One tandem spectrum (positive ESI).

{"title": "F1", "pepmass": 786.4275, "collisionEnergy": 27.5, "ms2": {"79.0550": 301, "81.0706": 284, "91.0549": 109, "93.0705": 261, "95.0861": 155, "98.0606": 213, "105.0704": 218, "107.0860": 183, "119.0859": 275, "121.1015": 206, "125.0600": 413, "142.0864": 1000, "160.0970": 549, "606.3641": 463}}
Ion formula probably C39H64NO15+. (p = 0.83).
Assigned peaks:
  606.3641: C33H52NO9+
  160.0970: C7H14NO3+
  125.0600: C7H9O2+
  121.1015: C9H13+
  119.0859: C9H11+
  107.0860: C8H11+
  105.0704: C8H9+
  95.0861: C7H11+
  93.0705: C7H9+
  91.0549: C7H7+
  81.0706: C6H9+
  79.0550: C6H7+

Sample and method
Organism listed for the study: Lycium chinense
Instrument: Q Exactive
Data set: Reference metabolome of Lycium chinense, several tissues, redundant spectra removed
